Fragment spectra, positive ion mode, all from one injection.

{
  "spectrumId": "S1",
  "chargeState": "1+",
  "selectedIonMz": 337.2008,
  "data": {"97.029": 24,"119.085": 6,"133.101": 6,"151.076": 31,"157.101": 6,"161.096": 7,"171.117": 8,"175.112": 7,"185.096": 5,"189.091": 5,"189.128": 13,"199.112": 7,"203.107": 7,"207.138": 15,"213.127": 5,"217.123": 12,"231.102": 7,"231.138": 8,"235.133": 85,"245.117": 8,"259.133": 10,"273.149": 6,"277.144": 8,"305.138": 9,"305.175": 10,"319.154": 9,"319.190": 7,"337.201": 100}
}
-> Fragments with one fitting formula: 171.117 C13H15+, 133.101 C10H13+, 119.085 C9H11+, 97.029 C5H5O2+. Observed at 7.8 min.

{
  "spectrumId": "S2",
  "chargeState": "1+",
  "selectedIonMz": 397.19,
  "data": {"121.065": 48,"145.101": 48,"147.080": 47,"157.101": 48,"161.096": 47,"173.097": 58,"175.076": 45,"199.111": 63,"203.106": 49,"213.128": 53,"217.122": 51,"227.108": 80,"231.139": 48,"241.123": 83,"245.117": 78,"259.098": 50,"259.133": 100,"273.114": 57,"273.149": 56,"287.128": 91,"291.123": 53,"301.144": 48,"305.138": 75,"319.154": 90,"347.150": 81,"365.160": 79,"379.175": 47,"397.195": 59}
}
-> Reads as calcium adduct ion (CaC16H36NO5Cl+). Observed at 7.8 min.

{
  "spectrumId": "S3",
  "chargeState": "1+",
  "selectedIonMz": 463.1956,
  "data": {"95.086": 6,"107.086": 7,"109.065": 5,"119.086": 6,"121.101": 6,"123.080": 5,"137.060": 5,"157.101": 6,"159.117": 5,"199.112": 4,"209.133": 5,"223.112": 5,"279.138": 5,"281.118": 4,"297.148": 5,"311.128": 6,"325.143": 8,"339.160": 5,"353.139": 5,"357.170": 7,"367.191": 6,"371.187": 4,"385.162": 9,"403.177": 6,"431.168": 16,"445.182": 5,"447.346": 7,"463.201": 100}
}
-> Fragments with one fitting formula: 159.117 C12H15+, 123.080 C8H11O+, 121.101 C9H13+, 119.086 C9H11+, 109.065 C7H9O+, 107.086 C8H11+, 95.086 C7H11+. Observed at 7.9 min.

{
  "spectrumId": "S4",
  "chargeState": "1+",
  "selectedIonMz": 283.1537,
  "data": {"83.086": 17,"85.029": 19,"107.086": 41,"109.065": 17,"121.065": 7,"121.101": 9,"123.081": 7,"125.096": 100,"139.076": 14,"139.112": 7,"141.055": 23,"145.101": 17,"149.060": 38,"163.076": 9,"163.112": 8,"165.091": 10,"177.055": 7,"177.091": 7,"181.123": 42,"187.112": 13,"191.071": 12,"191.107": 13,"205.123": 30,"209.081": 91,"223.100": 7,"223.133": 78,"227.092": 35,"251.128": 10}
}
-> Fragments with one fitting formula: 163.112 C11H15O+, 141.055 C7H9O3+, 139.112 C9H15O+, 125.096 C8H13O+, 123.081 C8H11O+, 121.101 C9H13+, 121.065 C8H9O+, 109.065 C7H9O+, 107.086 C8H11+, 85.029 C4H5O2+, 83.086 C6H11+. Observed at 7.9 min.

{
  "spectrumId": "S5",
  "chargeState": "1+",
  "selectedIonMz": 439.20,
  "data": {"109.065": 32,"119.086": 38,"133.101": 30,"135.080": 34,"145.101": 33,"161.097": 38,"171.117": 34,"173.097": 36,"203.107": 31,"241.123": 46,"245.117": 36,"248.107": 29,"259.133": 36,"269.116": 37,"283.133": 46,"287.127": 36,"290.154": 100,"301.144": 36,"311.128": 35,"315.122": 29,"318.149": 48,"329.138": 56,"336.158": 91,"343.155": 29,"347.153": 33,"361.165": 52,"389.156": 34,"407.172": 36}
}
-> Fragments with one fitting formula: 171.117 C13H15+, 133.101 C10H13+, 119.086 C9H11+, 109.065 C7H9O+. Observed at 8.0 min.

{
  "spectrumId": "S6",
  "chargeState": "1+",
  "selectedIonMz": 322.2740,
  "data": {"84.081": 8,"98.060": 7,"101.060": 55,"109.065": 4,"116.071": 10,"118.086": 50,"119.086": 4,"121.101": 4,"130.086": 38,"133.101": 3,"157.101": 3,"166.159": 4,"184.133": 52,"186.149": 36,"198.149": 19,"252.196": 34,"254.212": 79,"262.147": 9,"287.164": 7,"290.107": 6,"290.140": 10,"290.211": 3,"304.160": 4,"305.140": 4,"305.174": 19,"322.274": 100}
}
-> Fragments with one fitting formula: 130.086 C6H12NO2+, 118.086 C5H12NO2+, 116.071 C5H10NO2+, 101.060 C5H9O2+, 98.060 C5H8NO+, 84.081 C5H10N+. Observed at 8.0 min.

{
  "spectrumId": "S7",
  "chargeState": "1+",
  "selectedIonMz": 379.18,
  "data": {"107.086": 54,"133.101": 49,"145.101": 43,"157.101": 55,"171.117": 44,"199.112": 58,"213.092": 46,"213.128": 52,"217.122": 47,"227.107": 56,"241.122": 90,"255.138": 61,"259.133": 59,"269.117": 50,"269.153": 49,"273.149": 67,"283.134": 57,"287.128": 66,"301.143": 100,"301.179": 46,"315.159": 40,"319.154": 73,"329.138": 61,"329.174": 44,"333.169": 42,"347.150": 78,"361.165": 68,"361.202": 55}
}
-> Reads as calcium adduct ion (CaC16H34NO4Cl+). Observed at 8.1 min.

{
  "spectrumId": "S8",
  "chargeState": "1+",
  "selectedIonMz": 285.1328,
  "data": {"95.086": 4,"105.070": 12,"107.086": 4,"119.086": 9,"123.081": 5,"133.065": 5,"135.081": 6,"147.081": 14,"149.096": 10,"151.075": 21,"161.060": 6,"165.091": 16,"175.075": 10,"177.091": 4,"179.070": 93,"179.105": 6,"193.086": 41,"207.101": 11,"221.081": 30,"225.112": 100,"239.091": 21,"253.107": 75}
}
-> Fragments with one fitting formula: 149.096 C10H13O+, 135.081 C9H11O+, 123.081 C8H11O+, 119.086 C9H11+, 105.070 C8H9+. Observed at 8.1 min.

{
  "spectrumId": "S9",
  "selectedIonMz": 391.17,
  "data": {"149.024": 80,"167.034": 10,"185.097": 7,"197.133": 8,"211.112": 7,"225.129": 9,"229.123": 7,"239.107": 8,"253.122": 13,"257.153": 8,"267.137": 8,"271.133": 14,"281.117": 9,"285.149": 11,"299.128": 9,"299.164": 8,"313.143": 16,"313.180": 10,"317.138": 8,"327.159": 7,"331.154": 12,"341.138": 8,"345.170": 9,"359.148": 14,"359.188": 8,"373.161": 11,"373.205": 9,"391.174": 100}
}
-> No annotation. Observed at 8.1 min.

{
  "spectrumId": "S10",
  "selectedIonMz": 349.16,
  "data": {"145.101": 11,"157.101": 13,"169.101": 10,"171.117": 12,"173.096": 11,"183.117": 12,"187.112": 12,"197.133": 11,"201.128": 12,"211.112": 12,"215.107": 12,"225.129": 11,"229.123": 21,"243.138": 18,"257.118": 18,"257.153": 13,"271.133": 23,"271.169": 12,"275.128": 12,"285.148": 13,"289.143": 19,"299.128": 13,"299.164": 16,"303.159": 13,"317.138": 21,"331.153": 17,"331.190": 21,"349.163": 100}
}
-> Reads as calcium adduct ion (CaC14H31NO4S+). Observed at 8.2 min.

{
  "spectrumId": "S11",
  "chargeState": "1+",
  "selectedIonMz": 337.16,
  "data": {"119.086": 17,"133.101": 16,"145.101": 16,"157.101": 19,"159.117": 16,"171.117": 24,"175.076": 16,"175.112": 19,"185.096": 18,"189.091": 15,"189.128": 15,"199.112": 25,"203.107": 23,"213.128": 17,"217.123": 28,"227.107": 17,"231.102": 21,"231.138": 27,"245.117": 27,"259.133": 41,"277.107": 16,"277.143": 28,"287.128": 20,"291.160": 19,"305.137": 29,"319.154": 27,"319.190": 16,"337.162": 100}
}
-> Reads as calcium adduct ion (CaC13H31NO4S+). Observed at 8.2 min.

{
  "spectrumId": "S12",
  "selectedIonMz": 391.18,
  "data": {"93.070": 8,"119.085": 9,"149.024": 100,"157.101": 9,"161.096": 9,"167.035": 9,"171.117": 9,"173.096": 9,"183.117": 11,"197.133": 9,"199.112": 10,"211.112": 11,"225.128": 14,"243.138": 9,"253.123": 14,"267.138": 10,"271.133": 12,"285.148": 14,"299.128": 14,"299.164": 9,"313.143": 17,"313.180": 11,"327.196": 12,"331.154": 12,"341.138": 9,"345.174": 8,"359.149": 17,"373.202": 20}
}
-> Reads as calcium adduct ion (CaC17H34NO4Cl+). Observed at 8.2 min.

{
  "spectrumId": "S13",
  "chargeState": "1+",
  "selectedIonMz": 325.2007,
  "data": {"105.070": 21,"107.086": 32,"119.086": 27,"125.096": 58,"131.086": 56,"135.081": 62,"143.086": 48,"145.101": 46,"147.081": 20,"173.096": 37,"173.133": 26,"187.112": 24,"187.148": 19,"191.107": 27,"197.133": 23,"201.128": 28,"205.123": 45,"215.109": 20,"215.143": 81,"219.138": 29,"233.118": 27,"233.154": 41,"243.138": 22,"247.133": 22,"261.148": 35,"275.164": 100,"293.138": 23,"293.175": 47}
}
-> Fragments with one fitting formula: 173.133 C13H17+, 135.081 C9H11O+, 131.086 C10H11+, 125.096 C8H13O+, 119.086 C9H11+, 107.086 C8H11+, 105.070 C8H9+. Observed at 8.2 min.

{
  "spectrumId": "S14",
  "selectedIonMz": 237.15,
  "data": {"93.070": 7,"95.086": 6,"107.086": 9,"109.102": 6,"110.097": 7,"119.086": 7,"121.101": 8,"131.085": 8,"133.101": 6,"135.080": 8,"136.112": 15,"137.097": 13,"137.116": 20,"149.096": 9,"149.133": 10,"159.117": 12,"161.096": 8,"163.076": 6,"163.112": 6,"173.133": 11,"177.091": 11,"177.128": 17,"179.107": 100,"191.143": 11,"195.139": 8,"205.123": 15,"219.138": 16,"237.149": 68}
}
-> Fragments with one fitting formula: 173.133 C13H17+, 163.112 C11H15O+, 159.117 C12H15+, 149.133 C11H17+, 149.096 C10H13O+, 137.097 C9H13O+, 133.101 C10H13+, 131.085 C10H11+, 121.101 C9H13+, 119.086 C9H11+, 109.102 C8H13+, 107.086 C8H11+, 95.086 C7H11+, 93.070 C7H9+. Observed at 8.2 min.

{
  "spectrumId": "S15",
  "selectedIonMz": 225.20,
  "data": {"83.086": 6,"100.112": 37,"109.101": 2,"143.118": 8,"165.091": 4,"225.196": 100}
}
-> No confident match or formula. Observed at 8.4 min.

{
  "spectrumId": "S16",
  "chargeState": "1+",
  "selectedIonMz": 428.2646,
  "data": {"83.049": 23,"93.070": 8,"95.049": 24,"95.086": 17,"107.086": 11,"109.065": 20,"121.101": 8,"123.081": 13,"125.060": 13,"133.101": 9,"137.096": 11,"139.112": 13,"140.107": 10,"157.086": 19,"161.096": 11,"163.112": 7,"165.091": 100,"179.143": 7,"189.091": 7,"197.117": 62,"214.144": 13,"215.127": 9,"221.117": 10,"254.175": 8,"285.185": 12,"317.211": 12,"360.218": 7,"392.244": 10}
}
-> Fragments with one fitting formula: 163.112 C11H15O+, 140.107 C8H14NO+, 139.112 C9H15O+, 137.096 C9H13O+, 133.101 C10H13+, 125.060 C7H9O2+, 123.081 C8H11O+, 121.101 C9H13+, 109.065 C7H9O+, 107.086 C8H11+, 95.086 C7H11+, 95.049 C6H7O+, 93.070 C7H9+, 83.049 C5H7O+. Observed at 8.4 min.

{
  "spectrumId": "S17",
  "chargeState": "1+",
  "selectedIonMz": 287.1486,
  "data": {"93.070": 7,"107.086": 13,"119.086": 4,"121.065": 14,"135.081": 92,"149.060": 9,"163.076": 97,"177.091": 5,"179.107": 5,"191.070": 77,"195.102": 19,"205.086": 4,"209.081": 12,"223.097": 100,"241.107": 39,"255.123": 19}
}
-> Fragments with one fitting formula: 135.081 C9H11O+, 121.065 C8H9O+, 107.086 C8H11+, 93.070 C7H9+. Observed at 8.5 min.

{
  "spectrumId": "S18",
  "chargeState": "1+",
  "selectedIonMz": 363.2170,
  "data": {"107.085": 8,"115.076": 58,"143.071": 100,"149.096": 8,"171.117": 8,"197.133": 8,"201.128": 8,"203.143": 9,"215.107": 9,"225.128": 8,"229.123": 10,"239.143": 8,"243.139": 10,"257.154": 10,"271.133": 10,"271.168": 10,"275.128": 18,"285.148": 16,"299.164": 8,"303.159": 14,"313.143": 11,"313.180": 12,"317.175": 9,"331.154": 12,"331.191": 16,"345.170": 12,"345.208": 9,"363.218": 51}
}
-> Fragments with one fitting formula: 171.117 C13H15+, 149.096 C10H13O+, 143.071 C7H11O3+, 115.076 C6H11O2+, 107.085 C8H11+. Observed at 8.5 min.

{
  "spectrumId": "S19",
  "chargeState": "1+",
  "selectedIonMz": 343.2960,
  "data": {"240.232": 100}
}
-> Unknown. Observed at 8.5 min.

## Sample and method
Source given for the study: environmental samples
Acquired on: Q Exactive
Material: seawater dissolved organic matter
Extract: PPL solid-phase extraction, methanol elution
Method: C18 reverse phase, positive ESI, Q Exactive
Latitude and longitude as deposited: 34.85 N, 121.44 W
Project: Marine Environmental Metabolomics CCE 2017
